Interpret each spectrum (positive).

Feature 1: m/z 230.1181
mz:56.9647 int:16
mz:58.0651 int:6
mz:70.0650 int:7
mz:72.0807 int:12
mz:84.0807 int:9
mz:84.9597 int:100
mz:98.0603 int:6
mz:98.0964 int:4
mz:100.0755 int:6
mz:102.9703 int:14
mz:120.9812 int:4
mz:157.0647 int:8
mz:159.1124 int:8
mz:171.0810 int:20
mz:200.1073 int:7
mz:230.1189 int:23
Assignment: By mass alone: 98.0603 C5H8NO+, 84.0807 C5H10N+, 72.0807 C4H10N+, 70.0650 C4H8N+, 58.0651 C3H8N+. Observed at 43 s.

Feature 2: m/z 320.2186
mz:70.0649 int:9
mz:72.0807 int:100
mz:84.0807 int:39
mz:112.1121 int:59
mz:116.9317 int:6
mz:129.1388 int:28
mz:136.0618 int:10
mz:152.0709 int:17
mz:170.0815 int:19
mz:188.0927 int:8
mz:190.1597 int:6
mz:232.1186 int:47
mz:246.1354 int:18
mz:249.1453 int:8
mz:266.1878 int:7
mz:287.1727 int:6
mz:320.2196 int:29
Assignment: By mass alone: 170.0815 C8H12NO3+, 136.0618 C5H6N5+, 129.1388 C7H17N2+, 112.1121 C7H14N+, 84.0807 C5H10N+, 72.0807 C4H10N+, 70.0649 C4H8N+. Formula candidates: C14H30N3O5+ (score 0.20, explains 75%). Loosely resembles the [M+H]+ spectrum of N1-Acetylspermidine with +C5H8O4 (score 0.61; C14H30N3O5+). Observed at 41 s.

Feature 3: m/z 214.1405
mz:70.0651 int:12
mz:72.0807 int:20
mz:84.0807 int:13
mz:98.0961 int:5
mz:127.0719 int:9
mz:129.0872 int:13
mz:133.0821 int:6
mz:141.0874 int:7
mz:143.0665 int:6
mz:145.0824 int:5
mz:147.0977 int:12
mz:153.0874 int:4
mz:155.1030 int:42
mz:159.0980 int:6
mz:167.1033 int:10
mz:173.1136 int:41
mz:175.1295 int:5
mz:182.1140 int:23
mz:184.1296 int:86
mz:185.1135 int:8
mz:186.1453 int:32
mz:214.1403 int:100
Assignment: Neutral losses: CO to 186.1453, CH2O to 184.1296, CH4O to 182.1140. By mass alone: 72.0807 C4H10N+. Observed at 42 s.

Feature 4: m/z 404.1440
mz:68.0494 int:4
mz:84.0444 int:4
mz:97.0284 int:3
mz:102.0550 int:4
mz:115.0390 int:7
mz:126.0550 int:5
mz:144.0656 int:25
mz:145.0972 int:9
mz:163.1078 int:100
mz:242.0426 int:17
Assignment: By mass alone: 163.1078 C6H15N2O3+, 145.0972 C6H13N2O2+, 144.0656 C6H10NO3+, 115.0390 C5H7O3+. Formula candidates: C12H27N3O10P+ (score 0.31, explains 100%). Observed at 39 s.

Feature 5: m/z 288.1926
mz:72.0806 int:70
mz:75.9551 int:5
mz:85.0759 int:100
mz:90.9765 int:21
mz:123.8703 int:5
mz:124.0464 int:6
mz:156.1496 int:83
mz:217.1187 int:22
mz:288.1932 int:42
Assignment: Neutral losses: C5H8O4 to 156.1496. Formula candidates: C13H26N3O4+ (score 0.57, explains 74%). The first would be C13H25N3O4 as [M+H]+. Assuming C13H26N3O4+: fragments: 217.1187 C9H17N2O4+, 156.1496 C8H18N3+, 85.0759 C4H9N2+, 72.0806 C4H10N+. Observed at 44 s.

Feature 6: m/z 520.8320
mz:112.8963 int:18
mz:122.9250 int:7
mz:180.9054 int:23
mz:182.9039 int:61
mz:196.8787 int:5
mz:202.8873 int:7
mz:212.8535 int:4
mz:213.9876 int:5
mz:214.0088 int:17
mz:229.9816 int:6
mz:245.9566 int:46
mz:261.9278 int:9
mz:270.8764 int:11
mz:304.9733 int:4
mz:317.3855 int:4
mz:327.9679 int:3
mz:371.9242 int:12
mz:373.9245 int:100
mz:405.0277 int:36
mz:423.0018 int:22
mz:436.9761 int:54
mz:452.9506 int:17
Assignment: Reads as inorganic or metal-containing ion. Observed at 47 s.

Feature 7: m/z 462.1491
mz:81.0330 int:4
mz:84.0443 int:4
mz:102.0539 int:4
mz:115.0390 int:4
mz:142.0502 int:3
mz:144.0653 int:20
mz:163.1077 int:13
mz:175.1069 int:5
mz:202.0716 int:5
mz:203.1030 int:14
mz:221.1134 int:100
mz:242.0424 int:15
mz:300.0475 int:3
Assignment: By mass alone: 163.1077 C6H15N2O3+, 144.0653 C6H10NO3+. Observed at 41 s.

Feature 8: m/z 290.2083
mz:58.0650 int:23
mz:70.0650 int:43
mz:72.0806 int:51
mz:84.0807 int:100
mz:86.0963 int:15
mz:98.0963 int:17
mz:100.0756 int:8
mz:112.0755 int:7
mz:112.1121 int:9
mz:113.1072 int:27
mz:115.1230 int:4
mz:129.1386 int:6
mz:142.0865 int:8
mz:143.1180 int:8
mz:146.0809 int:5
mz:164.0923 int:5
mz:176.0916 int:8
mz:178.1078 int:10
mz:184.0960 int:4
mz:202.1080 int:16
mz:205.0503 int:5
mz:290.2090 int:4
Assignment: By mass alone: 146.0809 C6H12NO3+, 143.1180 C7H15N2O+, 142.0865 C7H12NO2+, 129.1386 C7H17N2+, 113.1072 C6H13N2+, 112.1121 C7H14N+, 112.0755 C6H10NO+, 100.0756 C5H10NO+, 98.0963 C6H12N+, 86.0963 C5H12N+, 84.0807 C5H10N+, 72.0806 C4H10N+, 70.0650 C4H8N+, 58.0650 C3H8N+. Formula candidates: C13H28N3O4+ (score 0.15, explains 94%). Observed at 43 s.

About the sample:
Species: Escherichia coli
Mass spectrometer: Orbitrap ID-X
Study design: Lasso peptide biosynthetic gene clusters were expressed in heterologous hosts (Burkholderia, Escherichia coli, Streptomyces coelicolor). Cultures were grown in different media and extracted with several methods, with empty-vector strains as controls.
Sample: extract: methanol pellet extraction; medium: M20; method: Orbitrap ID-X LC-MS/MS
Dataset: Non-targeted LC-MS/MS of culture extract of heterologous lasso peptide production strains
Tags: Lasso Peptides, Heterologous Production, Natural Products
